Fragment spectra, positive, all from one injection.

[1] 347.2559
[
275.198 ... 33 = C16H28NaO2+
276.202 ... 4
347.256 ... 100 = C20H36NaO3+ precursor
]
Composition C20H36NaO3+; not identified further. Possibly formed in the source. (p = 0.96). RT = 7.5 min

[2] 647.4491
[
109.101 ... 2 = C8H13+
111.044 ... 1 = C6H7O2+
113.060 ... 2 = C6H9O2+
121.101 ... 2 = C9H13+
123.080 ... 3 = C8H11O+
123.117 ... 1 = C9H15+
137.096 ... 2 = C9H13O+
295.152 ... 28 = C14H24NaO5+
296.156 ... 2
303.230 ... 7 = C18H32NaO2+
367.209 ... 9 = C18H32NaO6+
375.288 ... 21 = C22H40NaO3+
376.291 ... 3
647.450 ... 100 = C36H64NaO8+ precursor
]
Ion formula probably C36H64NaO8+. (p = 0.54). RT = 7.9 min

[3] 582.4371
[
147.117 ... 38 = C11H15+
161.133 ... 27 = C12H17+
205.122 ... 73 = C13H17O2+
217.195 ... 33 = C16H25+
221.117 ... 24 = C13H17O3+
223.133 ... 100 = C13H19O3+
235.206 ... 98 = C16H27O+
253.180 ... 27 = C15H25O3+
253.216 ... 54 = C16H29O2+
277.180 ... 48 = C17H25O3+
277.216 ... 45 = C18H29O2+
345.279 ... 39 = C23H37O2+
511.380 ... 25 = C33H51O4+
519.340 ... 32
]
Ion formula probably C33H60NO7+. (p = 0.57). RT = 7.4 min

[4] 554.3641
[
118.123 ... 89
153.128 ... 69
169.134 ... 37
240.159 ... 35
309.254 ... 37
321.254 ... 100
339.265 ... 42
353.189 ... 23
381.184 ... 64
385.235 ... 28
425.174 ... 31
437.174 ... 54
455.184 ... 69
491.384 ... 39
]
Small ions: 169.134 C9H17N2O+, 153.128 C10H17O+, 118.123 C6H16NO+. RT = 8.2 min

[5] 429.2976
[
109.101 ... 2
111.080 ... 2
113.060 ... 2
123.042 ... 5 = C5H8NaO2+
123.081 ... 3
275.199 ... 15 = C16H28NaO2+
276.202 ... 2
324.326 ... 3
325.330 ... 11
326.332 ... 3
329.245 ... 84 = C20H34NaO2+
330.249 ... 13
411.287 ... 2
429.298 ... 100 = C25H42NaO4+ precursor
]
C25H42NaO4+; most likely C25H42O4 as [M+Na]+. No structure assigned. (p = 0.88). RT = 7.6 min

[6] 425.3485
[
109.101 ... 3 = C8H13+
115.087 ... 3 = C5H11N2O+
116.071 ... 2 = C5H10NO2+
123.117 ... 3 = C9H15+
155.070 ... 3 = C8H11O3+
158.093 ... 10 = C6H12N3O2+
175.119 ... 6 = C6H15N4O2+
179.180 ... 2 = C13H23+
207.175 ... 3 = C14H23O+
366.301 ... 5 = C22H40NO3+
379.248 ... 11
380.252 ... 11
408.322 ... 7 = C23H42N3O3+
425.349 ... 100 = C23H45N4O3+ precursor
]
Composition C23H45N4O3+; not identified further. Likely class: Carboxylic acids and derivatives. (p = 0.99). RT = 7.0 min

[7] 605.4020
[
275.198 ... 3 = C16H28NaO2+
277.214 ... 1 = C16H30NaO2+
279.121 ... 15 = C13H20NaO5+
280.124 ... 1
280.154 ... 2
281.136 ... 6 = C13H22NaO5+
347.256 ... 6 = C20H36NaO3+
349.272 ... 6 = C20H38NaO3+
351.179 ... 5 = C17H28NaO6+
353.194 ... 2 = C17H30NaO6+
575.393 ... 1 = C32H56NaO7+
586.411 ... 1
587.394 ... 2 = C33H56NaO7+
605.403 ... 100 = C33H58NaO8+ precursor
]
C33H58NaO8+; most likely C33H58O8 as [M+Na]+. No structure assigned. This scan alone may not settle the call. (p = 0.83). RT = 7.0 min

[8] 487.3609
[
109.065 ... 1 = C7H9O+
109.101 ... 2 = C8H13+
111.081 ... 1 = C7H11O+
113.060 ... 2 = C6H9O2+
123.042 ... 2
123.081 ... 3 = C8H11O+
123.117 ... 2 = C9H15+
133.101 ... 16 = C10H13+
134.105 ... 11
149.096 ... 2 = C10H13O+
171.102 ... 2 = C9H15O3+
197.079 ... 2
209.079 ... 4
487.362 ... 100 = C25H52NaO7+ precursor
]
C25H52NaO7+; most likely C25H52O7 as [M+Na]+. No structure assigned. Another ion of the same compound would help confirm this. (p = 0.83). RT = 8.1 min

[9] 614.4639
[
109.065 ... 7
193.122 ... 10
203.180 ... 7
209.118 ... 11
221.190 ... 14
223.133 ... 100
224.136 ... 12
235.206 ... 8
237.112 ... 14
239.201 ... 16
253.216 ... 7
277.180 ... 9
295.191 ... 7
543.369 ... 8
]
Candidate ion formulas, none certain: C34H64NO8+, score 0.68. Under C34H64NO8+: fragments: 295.191 C17H27O4+, 277.180 C17H25O3+, 253.216 C16H29O2+, 239.201 C15H27O2+, 237.112 C13H17O4+, 235.206 C16H27O+, 223.133 C13H19O3+, 221.190 C15H25O+, 209.118 C12H17O3+, 203.180 C15H23+, 193.122 C12H17O2+, 109.065 C7H9O+. RT = 7.0 min

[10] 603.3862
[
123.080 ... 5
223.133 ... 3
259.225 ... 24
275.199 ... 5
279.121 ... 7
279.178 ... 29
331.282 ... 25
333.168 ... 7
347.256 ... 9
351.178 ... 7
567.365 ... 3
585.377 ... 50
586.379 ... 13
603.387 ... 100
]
Composition C33H56NaO8+; not identified further. This scan alone may not settle the call. RT = 7.7 min

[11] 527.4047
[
109.101 ... 15 = C8H13+
118.123 ... 18 = C6H16NO+
123.042 ... 16
123.080 ... 16 = C8H11O+
153.128 ... 37 = C10H17O+
169.134 ... 70 = C9H17N2O+
211.131 ... 22
221.117 ... 39 = C13H17O3+
321.254 ... 100 = C19H33N2O2+
322.257 ... 13
339.264 ... 36 = C19H35N2O3+
357.188 ... 44
381.261 ... 49
509.395 ... 71 = C29H53N2O5+
]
C29H55N2O6+; most likely C29H54N2O6 as [M+H]+. No structure assigned. Likely class: Carboxylic acids and derivatives. (p = 0.82). RT = 7.7 min

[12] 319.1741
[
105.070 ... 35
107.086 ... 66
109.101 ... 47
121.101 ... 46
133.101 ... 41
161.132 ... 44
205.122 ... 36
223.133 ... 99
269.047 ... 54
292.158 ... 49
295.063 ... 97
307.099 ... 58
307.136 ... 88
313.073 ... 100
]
Small ions: 161.132 C12H17+, 133.101 C10H13+, 121.101 C9H13+, 109.101 C8H13+, 107.086 C8H11+, 105.070 C8H9+. RT = 7.2 min

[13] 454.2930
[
113.060 ... 1
123.042 ... 1
123.081 ... 2
137.096 ... 1
155.010 ... 1
282.279 ... 100 = C18H36NO+
283.283 ... 14
313.274 ... 17 = C19H37O3+
314.278 ... 2
372.298 ... 5
373.303 ... 1
]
Likely the lipid LPE 16:0 (C21H44NO7P, [M+H]+). (p = 0.85). RT = 7.3 min

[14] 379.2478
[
109.101 ... 76 = C8H13+
111.081 ... 18 = C7H11O+
113.060 ... 16 = C6H9O2+
115.075 ... 15 = C6H11O2+
123.081 ... 21 = C8H11O+
123.117 ... 100 = C9H15+
141.091 ... 14 = C8H13O2+
155.070 ... 79 = C8H11O3+
179.180 ... 51 = C13H23+
189.164 ... 34 = C14H21+
207.175 ... 41 = C14H23O+
307.136 ... 16
325.146 ... 16
379.248 ... 76 = C22H35O5+ precursor
]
C22H35O5+; most likely C22H34O5 as [M+H]+. No structure assigned. (p = 0.85). RT = 7.0 min

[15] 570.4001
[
113.060 ... 14 = C6H9O2+
123.042 ... 21
123.081 ... 20 = C8H11O+
125.096 ... 16 = C8H13O+
133.086 ... 65
153.128 ... 40 = C10H17O+
177.112 ... 15
193.122 ... 76 = C12H17O2+
212.128 ... 15 = C11H18NO3+
212.165 ... 56 = C12H22NO2+
235.206 ... 16 = C16H27O+
240.160 ... 100 = C13H22NO3+
253.217 ... 15 = C16H29O2+
371.228 ... 17
]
Ion formula probably C31H56NO8+. (p = 0.57). RT = 8.0 min

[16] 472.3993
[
107.086 ... 9 = C8H11+
113.060 ... 10 = C6H9O2+
113.096 ... 11 = C7H13O+
133.101 ... 9 = C10H13+
161.133 ... 29 = C12H17+
217.195 ... 47 = C16H25+
235.206 ... 100 = C16H27O+
236.209 ... 14
253.216 ... 70 = C16H29O2+
254.220 ... 9
277.217 ... 12
289.253 ... 10
307.263 ... 44
325.274 ... 11 = C20H37O3+
]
Ion formula probably C27H54NO5+. (p = 0.86). RT = 7.0 min

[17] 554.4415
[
127.076 ... 23 = C7H11O2+
133.086 ... 19
153.128 ... 24 = C10H17O+
177.128 ... 100 = C12H17O+
195.138 ... 27 = C12H19O2+
217.195 ... 28 = C16H25+
223.170 ... 20 = C14H23O2+
225.185 ... 29 = C14H25O2+
235.206 ... 64 = C16H27O+
249.185 ... 61 = C16H25O2+
253.217 ... 49 = C16H29O2+
345.279 ... 32
483.385 ... 20 = C32H51O3+
501.394 ... 29 = C32H53O4+
]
Ion formula probably C32H60NO6+. (p = 0.57). RT = 7.7 min

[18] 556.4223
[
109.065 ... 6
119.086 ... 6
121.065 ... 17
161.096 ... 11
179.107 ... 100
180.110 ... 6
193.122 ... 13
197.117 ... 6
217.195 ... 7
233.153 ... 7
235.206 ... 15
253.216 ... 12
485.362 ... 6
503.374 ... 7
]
Candidate ion formulas, none certain: C31H58NO7+, score 0.58. Under C31H58NO7+: fragments: 503.374 C31H51O5+, 485.362 C31H49O4+, 253.216 C16H29O2+, 235.206 C16H27O+, 233.153 C15H21O2+, 217.195 C16H25+, 197.117 C11H17O3+, 193.122 C12H17O2+, 179.107 C11H15O2+, 161.096 C11H13O+, 121.065 C8H9O+, 119.086 C9H11+, 109.065 C7H9O+. RT = 7.1 min

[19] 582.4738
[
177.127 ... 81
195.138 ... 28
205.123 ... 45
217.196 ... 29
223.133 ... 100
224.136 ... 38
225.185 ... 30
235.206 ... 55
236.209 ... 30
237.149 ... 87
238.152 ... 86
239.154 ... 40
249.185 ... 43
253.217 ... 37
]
No annotation. RT = 7.7 min

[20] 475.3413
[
151.073 ... 4 = C7H12NaO2+
195.003 ... 1
223.131 ... 2 = C11H20NaO3+
275.198 ... 30 = C16H28NaO2+
276.202 ... 3
347.256 ... 35 = C20H36NaO3+
348.259 ... 5
475.340 ... 100 = C27H48NaO5+ precursor
]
C27H48NaO5+; most likely C27H48O5 as [M+Na]+. No structure assigned. Another ion of the same compound would help confirm this. (p = 0.70). RT = 7.4 min

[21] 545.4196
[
107.086 ... 3
109.101 ... 3
113.060 ... 3
123.081 ... 5 = C8H11O+
147.117 ... 6 = C11H15+
149.133 ... 7 = C11H17+
159.117 ... 3
181.159 ... 5 = C12H21O+
205.122 ... 5 = C13H17O2+
221.117 ... 10 = C13H17O3+
237.149 ... 100 = C14H21O3+
238.152 ... 10
261.221 ... 3
279.232 ... 3
]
Ion formula probably C34H57O5+. (p = 0.54). RT = 8.1 min

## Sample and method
Organism: Variovorax sp. YR750
Instrument: Q Exactive
Method: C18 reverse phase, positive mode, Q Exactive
Material: culture supernatant
Strain: Variovorax sp. YR750
Extract: methanol-water (1:1)
Medium: R2A
Project: Populus trees 153 microbial isolates
Accession: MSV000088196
